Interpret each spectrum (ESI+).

{"title": 1, "charge_state": "1+", "precursor_mz": 343.1373, "peak_list": {"85.0294": [482, "C4H5O2+"], "99.0815": [520, "C6H11O+"], "117.0911": [4150, "C6H13O2+"], "118.0955": 495, "127.0400": [208, "C6H7O3+"], "136.0769": 192, "163.0985": 536, "164.0345": 875, "181.0482": [759, "C7H10NaO4+"], "181.0855": 139, "182.0470": 176, "183.0102": 135, "185.0446": [217, "C8H9O5+"], "203.0549": 150, "250.9392": 147, "259.1237": 126, "284.1180": 202, "302.1278": 255, "324.1310": 126, "327.1185": 132, "343.1366": [10000, "C14H24NaO8+ (precursor)"]}}
Annotation: Tentative composition C14H24NaO8+. This spectrum alone may not be enough to confirm it. Confidence 0.59. Retention 1.1 min.

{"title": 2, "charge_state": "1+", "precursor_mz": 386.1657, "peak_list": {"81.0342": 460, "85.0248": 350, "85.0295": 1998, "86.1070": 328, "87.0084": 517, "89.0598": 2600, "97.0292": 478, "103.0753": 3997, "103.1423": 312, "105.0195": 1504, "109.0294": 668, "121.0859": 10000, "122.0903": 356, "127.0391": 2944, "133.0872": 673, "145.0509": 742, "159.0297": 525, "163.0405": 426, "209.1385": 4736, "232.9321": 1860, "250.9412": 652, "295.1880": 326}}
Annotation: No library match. No confident formula. Small ions: 145.0509 C7H5N4+, 127.0391 C6H7O3+, 121.0859 C5H13O3+, 103.0753 C5H11O2+, 89.0598 C4H9O2+, 87.0084 C3H3O3+. Possible markers: 89.0598 (polyethylene glycol unit). Retention 1.2 min.

{"title": 3, "charge_state": "1+", "precursor_mz": 266.1208, "peak_list": {"147.0440": [5063, "C9H7O2+"], "148.0473": 579, "204.1020": [10000, "C12H14NO2+ (C2H6S lost)"], "205.1053": 1666}}
Annotation: C14H20NO2S+; most likely C14H20NO2S as [M]+. No structure assigned. Confidence 0.87. Retention 1.1 min.
Ranked candidates for C14H20NO2S [M]+: C[S+](C)CCCNC(=O)C=Cc1ccc(O)cc1 (in silico) 24%; something else 76%

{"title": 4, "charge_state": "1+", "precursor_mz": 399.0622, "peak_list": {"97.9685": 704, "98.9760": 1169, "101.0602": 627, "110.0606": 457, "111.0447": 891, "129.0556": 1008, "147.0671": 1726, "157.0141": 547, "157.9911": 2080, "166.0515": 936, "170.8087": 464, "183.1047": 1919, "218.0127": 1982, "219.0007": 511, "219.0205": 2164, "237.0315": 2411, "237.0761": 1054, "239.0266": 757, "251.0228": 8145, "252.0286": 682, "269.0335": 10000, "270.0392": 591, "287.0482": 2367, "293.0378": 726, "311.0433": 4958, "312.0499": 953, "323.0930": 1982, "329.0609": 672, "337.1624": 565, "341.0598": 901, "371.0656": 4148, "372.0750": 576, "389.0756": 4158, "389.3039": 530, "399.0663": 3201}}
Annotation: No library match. No confident formula. Small ions: 111.0447 C6H7O2+, 101.0602 C5H9O2+. Retention 1.2 min.

{"title": 5, "charge_state": "1+", "precursor_mz": 669.3143, "peak_list": {"84.0818": [1515, "C5H10N+"], "98.0965": [10000, "C6H12N+"], "100.0758": [3176, "C5H10NO+"], "110.0975": [843, "C7H12N+"], "112.1124": [2102, "C7H14N+"], "129.1391": [2267, "C7H17N2+"], "155.1180": [2700, "C8H15N2O+"], "169.1354": 1027, "171.1516": 1321, "200.1772": 341, "212.1779": 311, "214.1915": [4312, "C11H24N3O+"], "215.1982": 916, "229.2025": [1743, "C11H25N4O+"], "251.0742": 941, "265.0898": 1472, "266.0917": 445, "367.0878": 373, "368.0892": 316, "464.2617": 306, "493.2837": 2057, "494.2926": 420, "520.4637": 318, "669.3137": [7417, "C34H45N4O10+ (precursor)"]}}
Annotation: C34H45N4O10+; most likely C34H44N4O10 as [M+H]+. No structure assigned. Confidence 0.75. Retention 0.8 min.

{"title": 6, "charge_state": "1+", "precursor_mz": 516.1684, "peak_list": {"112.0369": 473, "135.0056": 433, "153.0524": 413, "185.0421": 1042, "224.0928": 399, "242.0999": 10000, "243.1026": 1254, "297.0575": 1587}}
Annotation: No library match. Ranked ion formulas (unconfirmed): C20H29F3NO11+, score 0.80; C20H31NNaO13+, score 0.20. The first would be C20H25F3O11 as [M+NH4]+. Under C20H29F3NO11+: fragments: 297.0575 C11H12F3O6+, 185.0421 C6H8F3O3+, 153.0524 C6H8F3O+, 135.0056 C5H2F3O+. Retention 0.6 min.

{"title": 7, "charge_state": "1+", "precursor_mz": 637.1754, "peak_list": {"161.0210": [432, "C7H6NaO3+"], "185.0421": [5205, "C6H10NaO5+"], "186.0455": 380, "323.0736": [10000, "C13H16NaO8+"], "324.0772": 1798, "337.0892": [5762, "C14H18NaO8+"], "338.0929": 916}}
Annotation: C27H34NaO16+; most likely C27H34O16 as [M+Na]+. No structure assigned. Confidence 0.83. Retention 0.8 min.

{"title": 8, "charge_state": "1+", "precursor_mz": 331.0994, "peak_list": {"85.0286": [428, "C4H5O2+"], "86.0966": 816, "139.0393": [442, "C7H7O3+"], "151.0390": [669, "C8H7O3+"], "157.1335": 522, "169.0473": [10000, "C6H10NaO4+"], "170.0506": 745, "170.0813": 835, "171.0633": [2102, "C6H12NaO4+"], "185.0421": [1886, "C6H10NaO5+"], "265.0592": 1477, "331.1034": [5121, "C12H20NaO9+ (precursor)"]}}
Annotation: C12H20NaO9+; most likely C12H20O9 as [M+Na]+. No structure assigned. Confidence 0.86. Retention 0.6 min.

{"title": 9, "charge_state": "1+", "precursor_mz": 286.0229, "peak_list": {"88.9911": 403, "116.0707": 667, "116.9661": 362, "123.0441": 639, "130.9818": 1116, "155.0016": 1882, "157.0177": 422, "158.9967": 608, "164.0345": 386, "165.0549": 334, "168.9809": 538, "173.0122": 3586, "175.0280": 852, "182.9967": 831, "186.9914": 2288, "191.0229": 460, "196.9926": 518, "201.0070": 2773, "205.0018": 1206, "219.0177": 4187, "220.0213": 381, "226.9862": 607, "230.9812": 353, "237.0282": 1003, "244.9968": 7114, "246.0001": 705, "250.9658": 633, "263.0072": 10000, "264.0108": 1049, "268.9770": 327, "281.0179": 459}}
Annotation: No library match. No confident formula. Small ions: 123.0441 C7H7O2+, 116.0707 C5H10NO2+. Retention 0.6 min.

{"title": 10, "charge_state": "1+", "precursor_mz": 323.0735, "peak_list": {"85.0287": 260, "116.0707": 446, "161.0211": [1483, "C7H6NaO3+"], "170.9736": 366, "184.9536": 286, "185.0422": [8389, "C6H10NaO5+"], "186.0455": 734, "207.9693": 1080, "216.9797": 536, "225.9799": 270, "239.9957": 761, "323.0736": [10000, "C13H16NaO8+ (precursor)"]}}
Annotation: C13H16NaO8+; most likely C13H16O8 as [M+Na]+. No structure assigned. Confidence 0.73. Retention 0.7 min.

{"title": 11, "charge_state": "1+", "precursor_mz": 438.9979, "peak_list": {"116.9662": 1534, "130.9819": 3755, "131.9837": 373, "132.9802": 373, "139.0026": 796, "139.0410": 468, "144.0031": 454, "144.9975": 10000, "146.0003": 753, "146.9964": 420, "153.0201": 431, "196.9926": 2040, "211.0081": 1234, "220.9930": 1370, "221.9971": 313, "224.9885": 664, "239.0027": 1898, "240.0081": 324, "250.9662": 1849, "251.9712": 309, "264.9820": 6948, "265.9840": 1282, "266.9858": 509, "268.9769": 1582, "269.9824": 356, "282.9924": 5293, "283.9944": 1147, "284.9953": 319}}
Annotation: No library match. No confident formula. Retention 0.7 min.

{"title": 12, "charge_state": "1+", "precursor_mz": 281.1494, "peak_list": {"83.0858": 105, "85.0285": 133, "97.0286": [220, "C5H5O2+"], "107.0493": [182, "C7H7O+"], "121.0285": [3330, "C7H5O2+"], "127.0393": 116, "133.0650": 109, "134.0600": [854, "C8H8NO+"], "139.0389": [239, "C7H7O3+"], "148.0759": 122, "163.0390": [679, "C9H7O3+"], "176.0706": [325, "C10H10NO2+"], "208.0602": 105, "220.0971": [1730, "C12H14NO3+ (C2H7NO lost)"], "221.0999": 188, "235.1441": [2373, "C13H19N2O2+ (CH2O2 lost)"], "236.1475": 397, "281.1492": [10000, "C14H21N2O4+ (precursor)"]}}
Annotation: Tentative composition C14H21N2O4+. Class: Carboxylic acids and derivatives. This scan alone may not settle the call. Confidence 0.86. Retention 0.8 min.
Ranked candidates for C14H20N2O4 [M+H]+: CCC(C)C(N=Cc1c(CO)cnc(C)c1O)C(=O)O 14%; something else 86%

{"title": 13, "charge_state": "1+", "precursor_mz": 368.0959, "peak_list": {"85.0292": [497, "C4H5O2+"], "85.0654": 394, "93.0701": 304, "135.0818": 418, "138.0565": 488, "153.0933": 443, "157.0149": 388, "166.0525": 1333, "171.1019": [2249, "C9H15O3+"], "185.0451": [3379, "C8H9O5+"], "189.1144": 360, "206.0426": [10000, "C8H9NNaO4+"], "207.0120": [526, "C4H8NaO8+"], "207.0288": [2230, "C10H7O5+"], "207.0488": 441, "207.0658": [640, "C11H11O4+"], "368.0951": [5151, "C14H19NNaO9+ (precursor)"]}}
Annotation: Tentative composition C14H19NNaO9+. This ion alone may not settle the call. Confidence 0.74. Retention 1.1 min.

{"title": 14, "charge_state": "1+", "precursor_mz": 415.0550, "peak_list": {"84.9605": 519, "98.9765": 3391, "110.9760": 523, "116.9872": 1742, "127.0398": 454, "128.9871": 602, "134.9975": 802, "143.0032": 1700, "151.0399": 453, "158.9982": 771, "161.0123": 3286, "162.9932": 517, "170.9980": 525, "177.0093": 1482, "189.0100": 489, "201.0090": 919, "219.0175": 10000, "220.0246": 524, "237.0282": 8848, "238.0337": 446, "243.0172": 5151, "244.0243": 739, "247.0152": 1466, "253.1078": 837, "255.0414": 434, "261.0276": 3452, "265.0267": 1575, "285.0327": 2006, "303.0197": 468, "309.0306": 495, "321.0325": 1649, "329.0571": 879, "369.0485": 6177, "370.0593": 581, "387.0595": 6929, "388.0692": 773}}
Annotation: Reads as metal adduct ion. Confidence 0.83. Retention 1.0 min.

{"title": 15, "charge_state": "1+", "precursor_mz": 314.1798, "peak_list": {"79.0545": 341, "85.0285": [1931, "C4H5O2+"], "89.0598": [2393, "C4H9O2+"], "97.0286": [631, "C5H5O2+"], "105.0336": 346, "117.0910": [682, "C6H13O2+"], "122.0272": 514, "123.0441": [1063, "C7H7O2+"], "127.0391": [688, "C6H7O3+"], "135.0443": [523, "C8H7O2+"], "135.1016": [10000, "C6H15O3+"], "136.1050": 873, "145.0495": [714, "C6H9O4+"], "153.0545": [8188, "C8H9O3+"], "154.0584": 396, "166.0888": 450, "173.0149": 377, "195.0652": 2186, "219.0182": 544, "244.9965": 941, "263.0073": 1573, "298.1277": 406}}
Annotation: Tentative composition C12H28NO8+. This ion alone may not settle the call. Confidence 0.78. Retention 0.7 min.

{"title": 16, "charge_state": "1+", "precursor_mz": 354.1408, "peak_list": {"81.0338": [744, "C5H5O+"], "85.0286": [4333, "C4H5O2+"], "87.0078": [1487, "C3H3O3+"], "97.0285": [2671, "C5H5O2+"], "99.0441": [977, "C5H7O2+"], "105.0183": [4373, "C3H5O4+"], "109.0285": [1459, "C6H5O2+"], "121.0286": [1168, "C7H5O2+"], "127.0390": [5864, "C6H7O3+"], "145.0497": [2412, "C6H9O4+"], "159.0287": [1177, "C6H7O5+"], "192.0634": 1724, "193.0473": 10000, "194.0533": 395, "194.0816": 354, "215.9754": 433, "231.0502": 1625, "233.9614": 1379, "234.9943": 455, "249.0635": 412, "251.9749": 426, "269.9857": 503, "303.1128": 409, "308.9036": 373}}
Annotation: C13H24NO10+; most likely C13H20O10 as [M+NH4]+. No structure assigned. Confidence 0.94. Retention 0.8 min.

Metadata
Organism or sample type: Zea mays
Mass spectrometer: Q-Exactive
Preparation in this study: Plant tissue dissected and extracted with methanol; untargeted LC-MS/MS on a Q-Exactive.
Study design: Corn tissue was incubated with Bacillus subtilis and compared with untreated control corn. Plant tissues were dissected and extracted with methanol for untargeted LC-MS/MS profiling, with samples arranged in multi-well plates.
Treatment: untreated control
Extract: methanol
Material: corn plant tissue
Title: Corn-Bacillus Interaction V
Tags: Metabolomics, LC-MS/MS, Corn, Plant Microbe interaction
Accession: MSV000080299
